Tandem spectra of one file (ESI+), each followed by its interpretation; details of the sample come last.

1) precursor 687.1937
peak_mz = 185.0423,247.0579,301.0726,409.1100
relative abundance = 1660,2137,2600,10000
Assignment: Tentative formulas, best first: C28H40NaO16S+, score 0.12. RT = 120 s

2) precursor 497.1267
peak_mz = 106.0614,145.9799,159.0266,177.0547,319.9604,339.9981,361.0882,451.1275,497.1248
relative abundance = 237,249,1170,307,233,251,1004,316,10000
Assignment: Ion formula probably C20H26NaO13+. RT = 126 s

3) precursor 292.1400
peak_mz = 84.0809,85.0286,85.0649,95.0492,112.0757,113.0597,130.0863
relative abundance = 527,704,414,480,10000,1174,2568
annotation = C5H10N+,C4H5O2+,C5H9O+,C6H7O+,C6H10NO+,C6H9O2+,C6H12NO2+
Assignment: C12H22NO7+; most likely C12H21NO7 as [M+H]+. No structure assigned. (p = 0.73). RT = 32 s

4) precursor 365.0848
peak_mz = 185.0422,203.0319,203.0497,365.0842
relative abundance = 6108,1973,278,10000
annotation = C6H10NaO5+,C9H8NaO4+,-,C15H18NaO9+ precursor
Assignment: [M+Na]+ of C15H18O9; probably Caffeic acid hexoside, O=C(C=Cc1ccc(O)c(O)c1)OC1OC(CO)C(O)C(O)C1O or a near isomer. (p = 0.70). RT = 90 s.
Ranked candidates for C15H18O9 [M+Na]+: Caffeic acid hexoside, O=C(C=Cc1ccc(O)c(O)c1)OC1OC(CO)C(O)C(O)C1O: 32%; Glucocaffeic acid, O=C(O)C=Cc1ccc(OC2OC(CO)C(O)C(O)C2O)c(O)c1: 6%; Caffeic acid 3-glucoside, O=C(O)C=Cc1ccc(O)c(OC2OC(CO)C(O)C(O)C2O)c1: 5%; O=C(O)C(=Cc1ccc(O)cc1)OC1OC(CO)C(O)C(O)C1O: 4%; something else: 53%

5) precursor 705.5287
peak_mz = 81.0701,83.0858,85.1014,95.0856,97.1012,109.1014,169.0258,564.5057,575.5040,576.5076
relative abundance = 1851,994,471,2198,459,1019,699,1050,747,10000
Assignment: Ion formula probably C38H75NO8P+. What was isolated is the M+1 isotope of that ion. RT = 337 s

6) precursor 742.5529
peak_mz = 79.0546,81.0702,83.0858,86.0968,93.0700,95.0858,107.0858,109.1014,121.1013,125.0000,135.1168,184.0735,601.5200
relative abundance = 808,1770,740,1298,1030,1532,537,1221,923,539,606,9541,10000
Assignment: Tentative formulas, best first: C45H77NO5P+, score 0.09. Fragments with one fitting formula: 135.1168 C10H15+, 121.1013 C9H13+, 109.1014 C8H13+, 107.0858 C8H11+, 95.0858 C7H11+, 93.0700 C7H9+, 86.0968 C5H12N+, 83.0858 C6H11+, 81.0702 C6H9+, 79.0546 C6H7+. RT = 321 s

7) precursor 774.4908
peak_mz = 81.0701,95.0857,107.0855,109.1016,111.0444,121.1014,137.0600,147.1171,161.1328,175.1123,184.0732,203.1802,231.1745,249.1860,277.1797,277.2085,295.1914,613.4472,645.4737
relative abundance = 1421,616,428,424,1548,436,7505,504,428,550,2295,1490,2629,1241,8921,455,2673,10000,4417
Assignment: Fragments with one fitting formula: 147.1171 C11H15+, 137.0600 C8H9O2+, 111.0444 C6H7O2+, 95.0857 C7H11+, 81.0701 C6H9+. RT = 315 s

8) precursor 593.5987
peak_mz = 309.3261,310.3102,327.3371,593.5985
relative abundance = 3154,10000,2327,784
annotation = C20H41N2+,C20H40NO+,C20H43N2O+,C38H77N2O2+ precursor
Assignment: [M+H]+ of C38H76N2O2; probably CCCCCCCCCCCCCCCCCC(=O)NCCNC(=O)CCCCCCCCCCCCCCCCC or a near isomer. Class: Fatty Acyls. (p = 0.75). RT = 433 s.
Ranked candidates for C38H76N2O2 [M+H]+: CCCCCCCCCCCCCCCCCC(=O)NCCNC(=O)CCCCCCCCCCCCCCCCC: 75%; something else: 25%

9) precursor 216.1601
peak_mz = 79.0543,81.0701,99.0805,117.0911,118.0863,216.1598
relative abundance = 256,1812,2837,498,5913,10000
annotation = C6H7+,C6H9+,C6H11O+,C6H13O2+,C5H12NO2+,C11H22NO3+ precursor
Assignment: C11H22NO3+; most likely C11H21NO3 as [M+H]+. No structure assigned. (p = 0.70). RT = 256 s

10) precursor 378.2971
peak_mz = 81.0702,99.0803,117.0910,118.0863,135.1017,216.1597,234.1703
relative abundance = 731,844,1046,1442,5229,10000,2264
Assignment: Tentative formulas, best first: C18H40N3O5+, score 0.65. If C18H40N3O5+: assigned ions: 234.1703 C11H24NO4+, 216.1597 C11H22NO3+, 135.1017 C6H15O3+, 118.0863 C5H12NO2+, 117.0910 C6H13O2+, 99.0803 C6H11O+, 81.0702 C6H9+. RT = 256 s

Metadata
Species: Cucumis melo
Instrument: Q Exactive
Material: leaf 1
Treatment: uninoculated control
Project: bacterized plants
MassIVE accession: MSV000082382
